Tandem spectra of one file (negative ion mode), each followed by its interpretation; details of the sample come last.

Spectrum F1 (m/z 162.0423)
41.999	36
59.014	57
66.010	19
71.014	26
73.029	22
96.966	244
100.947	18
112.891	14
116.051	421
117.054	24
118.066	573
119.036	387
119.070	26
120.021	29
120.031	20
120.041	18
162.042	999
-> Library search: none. No formula scored well. Losses from the precursor: HNCO to 119.036. Fragments with one fitting formula: 119.036 C5H3N4-, 116.051 C8H6N-, 59.014 C2H3O2-. The spectrum may be mixed. Retention 3.7 min. Energy setting: 30.

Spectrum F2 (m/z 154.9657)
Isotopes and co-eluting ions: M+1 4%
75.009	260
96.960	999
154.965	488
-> [M-H]- of C2H4O6S; best candidate, uncertain: 2-(sulfooxy)acetic acid, O=C(O)COS(=O)(=O)O. Likely class: Organic sulfuric acids and derivatives. Retention 3.7 min. Energy setting: 30.
Ranked candidates for C2H4O6S [M-H]-: 2-(sulfooxy)acetic acid, O=C(O)COS(=O)(=O)O 0.57; other 0.43
Peak assignments: 154.965 C2H3O6S- precursor; 96.960 HO4S- loss of C2H2O2; 75.009 C2H3O3- loss of SO3

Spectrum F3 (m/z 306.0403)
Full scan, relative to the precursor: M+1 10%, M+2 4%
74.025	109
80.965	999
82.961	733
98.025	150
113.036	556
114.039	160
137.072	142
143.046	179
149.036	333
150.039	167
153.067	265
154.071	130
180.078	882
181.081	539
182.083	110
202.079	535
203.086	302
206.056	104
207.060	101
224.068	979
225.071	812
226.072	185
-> Tentative composition C9H12N3O7S-. Retention 3.8 min. Energy setting: 30.
Peak assignments: 224.068 C9H10N3O4- loss of H2O3S; 206.056 C9H8N3O3- loss of H4O4S; 180.078 C8H10N3O2- loss of CH2O5S; 153.067 C7H9N2O2- loss of C2H3NO5S; 149.036 C7H5N2O2- loss of C2H7NO5S; 143.046 C5H7N2O3- loss of C4H5NO4S; 137.072 C7H9N2O- loss of C2H3NO6S; 113.036 C4H5N2O2- loss of C5H7NO5S; 98.025 C4H4NO2-; 80.965 HO3S-; 74.025 C2H4NO2-

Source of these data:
MS platform: Thermo Orbitrap Exploris 120
Run type: pooled QC
Sample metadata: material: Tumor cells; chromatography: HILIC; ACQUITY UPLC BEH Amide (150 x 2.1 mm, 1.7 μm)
Project: Comparative Untargeted Metabolomics of TIGAR-Knockout and Control HT29 CL.16E Cells
